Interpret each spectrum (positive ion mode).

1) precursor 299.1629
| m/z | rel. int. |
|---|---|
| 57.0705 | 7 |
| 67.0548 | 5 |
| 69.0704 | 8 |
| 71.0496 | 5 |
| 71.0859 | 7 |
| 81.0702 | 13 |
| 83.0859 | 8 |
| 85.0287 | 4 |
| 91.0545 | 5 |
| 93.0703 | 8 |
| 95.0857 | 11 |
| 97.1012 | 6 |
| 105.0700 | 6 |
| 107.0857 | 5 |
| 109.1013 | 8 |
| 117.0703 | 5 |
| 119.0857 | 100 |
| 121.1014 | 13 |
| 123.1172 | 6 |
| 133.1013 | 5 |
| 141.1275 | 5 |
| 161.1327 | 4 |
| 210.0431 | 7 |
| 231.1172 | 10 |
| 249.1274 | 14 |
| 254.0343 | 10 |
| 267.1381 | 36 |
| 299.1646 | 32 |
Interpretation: Best ion formula, uncertain: C17H24NaO3+. Another ion of the same compound would help confirm this. Retention time: 5.0 min.

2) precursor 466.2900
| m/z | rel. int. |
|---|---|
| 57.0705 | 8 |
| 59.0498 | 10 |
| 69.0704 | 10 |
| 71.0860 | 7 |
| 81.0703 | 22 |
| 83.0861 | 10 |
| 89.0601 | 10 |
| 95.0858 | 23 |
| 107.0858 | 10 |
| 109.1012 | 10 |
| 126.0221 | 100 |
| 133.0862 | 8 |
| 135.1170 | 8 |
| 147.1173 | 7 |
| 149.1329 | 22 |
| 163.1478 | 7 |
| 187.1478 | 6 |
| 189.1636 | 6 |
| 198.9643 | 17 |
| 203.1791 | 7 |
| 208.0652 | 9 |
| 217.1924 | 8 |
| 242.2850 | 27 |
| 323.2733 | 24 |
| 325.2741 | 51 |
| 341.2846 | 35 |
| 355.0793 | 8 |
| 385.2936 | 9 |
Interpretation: By mass alone: 149.1329 C11H17+, 109.1012 C8H13+, 107.0858 C8H11+, 95.0858 C7H11+, 89.0601 C4H9O2+, 81.0703 C6H9+, 69.0704 C5H9+, 59.0498 C3H7O+. No formula scored well. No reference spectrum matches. Retention time: 5.3 min.

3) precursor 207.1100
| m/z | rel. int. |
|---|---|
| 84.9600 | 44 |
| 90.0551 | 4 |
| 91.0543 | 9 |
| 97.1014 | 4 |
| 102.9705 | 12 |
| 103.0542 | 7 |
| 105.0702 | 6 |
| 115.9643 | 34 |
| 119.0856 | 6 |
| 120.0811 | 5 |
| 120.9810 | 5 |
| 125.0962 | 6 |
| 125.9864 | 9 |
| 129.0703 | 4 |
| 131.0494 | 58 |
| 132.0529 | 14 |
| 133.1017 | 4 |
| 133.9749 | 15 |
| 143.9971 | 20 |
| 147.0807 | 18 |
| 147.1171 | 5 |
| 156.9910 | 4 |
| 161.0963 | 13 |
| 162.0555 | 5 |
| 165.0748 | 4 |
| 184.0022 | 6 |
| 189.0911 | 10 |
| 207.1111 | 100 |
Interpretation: Best ion formula, uncertain: C9H16N2NaO2+. Another ion of the same compound would help confirm this. Some main peaks are unassigned, so the spectrum may be mixed. Retention time: 5.3 min.

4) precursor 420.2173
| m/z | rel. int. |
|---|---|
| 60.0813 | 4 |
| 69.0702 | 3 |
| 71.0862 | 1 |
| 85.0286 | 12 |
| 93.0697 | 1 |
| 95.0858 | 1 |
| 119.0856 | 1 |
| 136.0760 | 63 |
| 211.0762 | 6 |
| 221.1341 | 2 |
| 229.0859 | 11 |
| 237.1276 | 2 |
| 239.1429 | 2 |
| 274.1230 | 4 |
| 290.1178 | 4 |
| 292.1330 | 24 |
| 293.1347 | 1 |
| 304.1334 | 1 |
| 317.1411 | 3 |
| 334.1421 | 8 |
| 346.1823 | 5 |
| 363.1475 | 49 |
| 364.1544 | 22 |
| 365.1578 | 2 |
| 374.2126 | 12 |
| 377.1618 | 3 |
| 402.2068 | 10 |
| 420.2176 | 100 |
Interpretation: Neutral losses: H2O to 402.2068, CH2O2 to 374.2126, C4H8 to 364.1544. Fragment formulas: 364.1544 C22H22NO4+, 292.1330 C19H18NO2+, 136.0760 C8H10NO+, 85.0286 C4H5O2+. Ion C26H30NO4+, likely [M+H]+ of C26H29NO4; structure open. Retention time: 5.1 min.

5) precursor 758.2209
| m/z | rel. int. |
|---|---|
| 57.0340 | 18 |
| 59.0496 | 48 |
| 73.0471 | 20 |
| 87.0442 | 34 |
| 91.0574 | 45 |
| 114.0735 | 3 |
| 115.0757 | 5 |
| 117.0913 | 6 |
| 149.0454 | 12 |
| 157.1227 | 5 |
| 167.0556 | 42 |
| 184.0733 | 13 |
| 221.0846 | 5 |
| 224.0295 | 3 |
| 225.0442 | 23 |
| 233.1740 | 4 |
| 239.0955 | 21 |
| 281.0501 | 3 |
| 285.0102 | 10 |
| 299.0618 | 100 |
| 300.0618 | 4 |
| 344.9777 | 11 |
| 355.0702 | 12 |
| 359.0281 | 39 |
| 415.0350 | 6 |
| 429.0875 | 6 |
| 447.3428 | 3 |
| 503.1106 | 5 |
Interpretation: Reads as siloxane background ion. Retention time: 7.5 min.

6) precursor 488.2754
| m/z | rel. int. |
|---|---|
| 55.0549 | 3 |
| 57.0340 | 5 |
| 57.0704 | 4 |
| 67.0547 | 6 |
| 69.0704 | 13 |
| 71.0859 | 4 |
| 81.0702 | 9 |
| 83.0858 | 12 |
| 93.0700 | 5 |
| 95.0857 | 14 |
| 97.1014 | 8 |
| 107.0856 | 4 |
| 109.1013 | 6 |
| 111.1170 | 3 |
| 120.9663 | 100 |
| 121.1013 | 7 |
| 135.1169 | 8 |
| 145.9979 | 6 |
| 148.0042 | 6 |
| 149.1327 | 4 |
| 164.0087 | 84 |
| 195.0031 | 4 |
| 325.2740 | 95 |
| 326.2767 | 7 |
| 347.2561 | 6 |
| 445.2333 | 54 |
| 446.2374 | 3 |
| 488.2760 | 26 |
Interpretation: Ion formula C22H44NNaO7P+; adduct and structure open. Class: Glycerophospholipids. Retention time: 5.0 min.

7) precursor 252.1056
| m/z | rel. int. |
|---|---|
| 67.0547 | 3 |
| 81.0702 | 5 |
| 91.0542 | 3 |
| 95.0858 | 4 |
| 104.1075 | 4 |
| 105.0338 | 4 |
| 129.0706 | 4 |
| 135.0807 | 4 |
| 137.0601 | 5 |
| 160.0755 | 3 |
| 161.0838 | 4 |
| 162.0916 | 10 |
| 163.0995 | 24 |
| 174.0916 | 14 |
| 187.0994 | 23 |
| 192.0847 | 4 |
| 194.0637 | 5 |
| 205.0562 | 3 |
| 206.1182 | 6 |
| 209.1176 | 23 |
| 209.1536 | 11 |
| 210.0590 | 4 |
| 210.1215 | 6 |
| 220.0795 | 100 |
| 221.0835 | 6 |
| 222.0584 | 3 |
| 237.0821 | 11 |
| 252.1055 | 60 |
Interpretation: Neutral losses: CH4O to 220.0795. Best ion formula, uncertain: C13H18NO2S+. Retention time: 5.0 min.

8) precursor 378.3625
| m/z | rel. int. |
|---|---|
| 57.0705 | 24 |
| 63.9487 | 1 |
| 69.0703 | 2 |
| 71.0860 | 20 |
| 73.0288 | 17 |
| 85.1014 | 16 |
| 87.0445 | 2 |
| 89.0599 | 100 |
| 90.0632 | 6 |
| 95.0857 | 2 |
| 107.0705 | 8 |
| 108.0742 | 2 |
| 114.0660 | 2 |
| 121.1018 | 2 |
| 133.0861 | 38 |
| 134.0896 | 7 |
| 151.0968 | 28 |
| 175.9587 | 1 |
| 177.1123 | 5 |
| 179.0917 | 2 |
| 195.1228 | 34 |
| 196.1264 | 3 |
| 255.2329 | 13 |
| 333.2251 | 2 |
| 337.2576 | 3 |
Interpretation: By mass alone: 151.0968 C6H15O4+, 133.0861 C6H13O3+, 107.0705 C4H11O3+, 89.0599 C4H9O2+, 85.1014 C6H13+, 73.0288 C3H5O2+, 71.0860 C5H11+, 57.0705 C4H9+. Commonly read as 133.0861 (polyethylene glycol unit), 89.0599 (polyethylene glycol unit), though other structures fit. No formula scored well. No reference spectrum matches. Retention time: 5.6 min.

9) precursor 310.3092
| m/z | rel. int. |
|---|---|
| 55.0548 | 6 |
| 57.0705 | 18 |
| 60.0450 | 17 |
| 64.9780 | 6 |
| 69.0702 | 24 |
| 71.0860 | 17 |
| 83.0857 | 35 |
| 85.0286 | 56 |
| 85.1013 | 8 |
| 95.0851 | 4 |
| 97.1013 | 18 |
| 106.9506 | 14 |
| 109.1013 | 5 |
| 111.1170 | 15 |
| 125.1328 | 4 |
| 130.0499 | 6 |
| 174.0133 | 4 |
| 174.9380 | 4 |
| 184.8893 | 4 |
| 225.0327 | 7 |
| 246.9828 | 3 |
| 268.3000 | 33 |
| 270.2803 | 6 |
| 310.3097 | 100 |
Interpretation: Neutral losses: C2H2O to 268.3000. Fragment formulas: 268.3000 C18H38N+, 83.0857 C6H11+. Ion formula C20H40NO+; adduct and structure open. May be an in-source fragment. Retention time: 7.6 min.

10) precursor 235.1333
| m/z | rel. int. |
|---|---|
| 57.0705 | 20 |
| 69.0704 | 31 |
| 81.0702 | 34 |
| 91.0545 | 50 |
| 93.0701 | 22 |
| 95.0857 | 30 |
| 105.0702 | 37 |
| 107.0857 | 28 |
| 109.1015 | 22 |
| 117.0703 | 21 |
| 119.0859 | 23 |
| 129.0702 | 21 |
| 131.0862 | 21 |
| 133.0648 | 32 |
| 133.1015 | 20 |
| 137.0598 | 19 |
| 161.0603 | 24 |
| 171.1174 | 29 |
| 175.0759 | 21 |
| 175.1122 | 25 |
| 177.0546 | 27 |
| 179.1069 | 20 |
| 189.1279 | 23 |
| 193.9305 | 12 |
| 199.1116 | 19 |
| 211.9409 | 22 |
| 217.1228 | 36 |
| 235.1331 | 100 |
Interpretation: Neutral losses: H2O to 217.1228, CH2O2 to 189.1279, C2H4O2 to 175.1122, CH2O2 + H2O to 171.1174. Main product ions: 217.1228 C14H17O2+, 105.0702 C8H9+, 91.0545 C7H7+. Ion C14H19O3+, likely [M+H]+ of C14H18O3; structure open. Retention time: 5.1 min.

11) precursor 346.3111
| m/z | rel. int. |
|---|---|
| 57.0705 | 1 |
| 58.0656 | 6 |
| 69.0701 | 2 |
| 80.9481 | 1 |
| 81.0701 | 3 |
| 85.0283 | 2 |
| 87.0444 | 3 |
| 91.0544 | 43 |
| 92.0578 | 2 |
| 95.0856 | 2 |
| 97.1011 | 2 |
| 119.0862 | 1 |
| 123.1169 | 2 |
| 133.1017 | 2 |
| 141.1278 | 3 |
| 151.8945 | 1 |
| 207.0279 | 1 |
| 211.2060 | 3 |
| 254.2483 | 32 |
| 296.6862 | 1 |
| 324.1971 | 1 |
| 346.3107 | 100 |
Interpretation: Fragments: 254.2483 C16H32NO+, 91.0544 C7H7+. Ion C23H40NO+, likely [M]+ of C23H40NO; structure open. Retention time: 4.9 min.
Ranked candidates for C23H40NO [M]+: CC(=O)CCCCCCCCCCCC[N+](C)(C)Cc1ccccc1 (6%); CCCCCCCCCCCC(=O)CC[N+](C)(C)Cc1ccccc1 (in silico) (4%); CCCCCCCCC(=O)CCCCC[N+](C)(C)Cc1ccccc1 (in silico) (3%); something else (87%)

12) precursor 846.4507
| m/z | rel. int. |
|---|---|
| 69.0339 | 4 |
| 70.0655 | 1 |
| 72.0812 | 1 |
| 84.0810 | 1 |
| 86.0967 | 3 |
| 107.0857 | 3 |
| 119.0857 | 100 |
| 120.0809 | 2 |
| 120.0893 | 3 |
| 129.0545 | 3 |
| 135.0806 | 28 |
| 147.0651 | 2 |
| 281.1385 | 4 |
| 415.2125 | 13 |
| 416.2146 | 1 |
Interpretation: By mass alone: 135.0806 C9H11O+, 119.0857 C9H11+. No formula scored well. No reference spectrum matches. Retention time: 4.9 min.

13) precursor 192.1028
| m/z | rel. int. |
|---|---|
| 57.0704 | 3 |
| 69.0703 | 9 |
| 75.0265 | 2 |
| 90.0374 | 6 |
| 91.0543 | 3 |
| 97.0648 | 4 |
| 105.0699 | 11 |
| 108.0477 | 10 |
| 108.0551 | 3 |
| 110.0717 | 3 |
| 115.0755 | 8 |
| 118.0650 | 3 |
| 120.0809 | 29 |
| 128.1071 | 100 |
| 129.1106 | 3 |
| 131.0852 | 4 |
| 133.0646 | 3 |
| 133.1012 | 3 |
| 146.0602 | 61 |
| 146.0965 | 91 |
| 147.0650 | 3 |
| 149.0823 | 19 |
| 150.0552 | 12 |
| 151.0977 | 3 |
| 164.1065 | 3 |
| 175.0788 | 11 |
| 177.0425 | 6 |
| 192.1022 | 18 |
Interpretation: Neutral losses: C3H6 to 150.0552, CH2O2 to 146.0965, C2H6O to 146.0602. Ion formula C11H14NO2+; adduct and structure open. Retention time: 5.9 min.

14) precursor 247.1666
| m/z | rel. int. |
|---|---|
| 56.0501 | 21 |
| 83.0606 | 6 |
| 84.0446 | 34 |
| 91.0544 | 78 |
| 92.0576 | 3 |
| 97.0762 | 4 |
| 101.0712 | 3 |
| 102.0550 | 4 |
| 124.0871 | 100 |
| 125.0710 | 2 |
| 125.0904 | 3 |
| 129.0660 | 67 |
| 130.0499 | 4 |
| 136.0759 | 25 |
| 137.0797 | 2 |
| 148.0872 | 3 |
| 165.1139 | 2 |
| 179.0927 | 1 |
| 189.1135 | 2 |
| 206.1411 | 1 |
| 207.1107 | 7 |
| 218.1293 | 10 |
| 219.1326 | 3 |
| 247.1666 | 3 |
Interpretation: Best ion formula, uncertain: C12H19N6+. Another ion of the same compound would help confirm this. Retention time: 7.6 min.

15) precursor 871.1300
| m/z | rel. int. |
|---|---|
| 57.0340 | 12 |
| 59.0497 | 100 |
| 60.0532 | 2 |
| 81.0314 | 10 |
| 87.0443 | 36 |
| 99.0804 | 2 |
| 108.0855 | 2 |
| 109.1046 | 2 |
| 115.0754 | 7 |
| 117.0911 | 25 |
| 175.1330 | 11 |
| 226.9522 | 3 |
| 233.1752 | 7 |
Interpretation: By mass alone: 117.0911 C6H13O2+, 115.0754 C6H11O2+, 87.0443 C4H7O2+, 59.0497 C3H7O+, 57.0340 C3H5O+. No formula scored well. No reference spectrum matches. Retention time: 7.2 min.

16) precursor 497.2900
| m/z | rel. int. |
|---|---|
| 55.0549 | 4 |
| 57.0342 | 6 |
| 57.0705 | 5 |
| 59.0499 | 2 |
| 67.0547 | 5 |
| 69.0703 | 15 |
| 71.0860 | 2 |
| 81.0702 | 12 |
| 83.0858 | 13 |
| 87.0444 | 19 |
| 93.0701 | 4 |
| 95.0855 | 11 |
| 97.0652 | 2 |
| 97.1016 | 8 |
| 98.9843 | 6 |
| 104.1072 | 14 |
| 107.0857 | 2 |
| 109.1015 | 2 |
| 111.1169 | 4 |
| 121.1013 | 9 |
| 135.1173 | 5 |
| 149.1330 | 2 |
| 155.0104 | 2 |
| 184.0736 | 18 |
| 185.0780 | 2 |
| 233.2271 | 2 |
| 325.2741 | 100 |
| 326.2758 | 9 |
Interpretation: Fragment formulas: 325.2741 C20H37O3+, 95.0855 C7H11+, 87.0444 C4H7O2+, 83.0858 C6H11+, 81.0702 C6H9+, 69.0703 C5H9+. A weak lead: LPG 17:1, C23H45O9P, [M+H]+. Retention time: 5.2 min.

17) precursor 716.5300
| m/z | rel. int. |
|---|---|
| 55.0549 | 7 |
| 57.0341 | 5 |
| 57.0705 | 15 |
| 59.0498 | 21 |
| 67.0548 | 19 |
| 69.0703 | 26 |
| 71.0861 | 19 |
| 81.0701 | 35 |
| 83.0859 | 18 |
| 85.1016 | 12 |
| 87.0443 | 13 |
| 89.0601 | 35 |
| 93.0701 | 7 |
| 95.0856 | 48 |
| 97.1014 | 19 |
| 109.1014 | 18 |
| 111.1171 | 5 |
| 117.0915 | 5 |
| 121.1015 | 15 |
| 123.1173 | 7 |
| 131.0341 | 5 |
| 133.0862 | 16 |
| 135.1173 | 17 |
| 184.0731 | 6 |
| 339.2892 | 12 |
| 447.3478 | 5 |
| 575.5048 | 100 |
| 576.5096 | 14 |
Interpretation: By mass alone: 97.1014 C7H13+, 95.0856 C7H11+, 89.0601 C4H9O2+, 81.0701 C6H9+, 71.0861 C5H11+, 69.0703 C5H9+, 67.0548 C5H7+, 59.0498 C3H7O+. Commonly read as 89.0601 (polyethylene glycol unit), though other structures fit. Ranked ion formulas (unconfirmed): C39H74NO10+ (score 0.69, explains 100%). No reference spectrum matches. Retention time: 5.7 min.

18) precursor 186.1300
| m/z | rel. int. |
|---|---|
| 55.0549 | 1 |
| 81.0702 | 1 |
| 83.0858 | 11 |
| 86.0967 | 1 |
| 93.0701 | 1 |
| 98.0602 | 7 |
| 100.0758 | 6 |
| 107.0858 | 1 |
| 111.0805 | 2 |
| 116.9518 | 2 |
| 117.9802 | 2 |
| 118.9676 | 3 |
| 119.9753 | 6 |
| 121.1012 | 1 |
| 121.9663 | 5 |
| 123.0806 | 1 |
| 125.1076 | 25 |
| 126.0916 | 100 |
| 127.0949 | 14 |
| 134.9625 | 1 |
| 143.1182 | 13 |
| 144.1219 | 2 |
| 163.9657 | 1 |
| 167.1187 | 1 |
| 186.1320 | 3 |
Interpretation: By mass alone: 83.0858 C6H11+. No formula scored well. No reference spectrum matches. Retention time: 5.4 min.

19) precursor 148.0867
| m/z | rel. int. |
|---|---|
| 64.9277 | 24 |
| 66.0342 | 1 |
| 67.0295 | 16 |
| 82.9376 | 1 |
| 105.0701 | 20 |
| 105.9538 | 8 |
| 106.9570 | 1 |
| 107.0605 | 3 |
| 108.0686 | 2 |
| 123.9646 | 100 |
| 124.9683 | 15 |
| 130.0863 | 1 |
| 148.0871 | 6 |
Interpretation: Best ion formula, uncertain: C8H10N3+. Some main peaks are unassigned, so the spectrum may be mixed. Retention time: 6.0 min.

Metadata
Organism or sample type: Homo sapiens
Mass spectrometer: Q Exactive
Method: C18 positive ESI, Q Exactive
Clinical group: healthy
Extract: methanol
Material: urine
Data set: Amerindians UrbanizationGradient
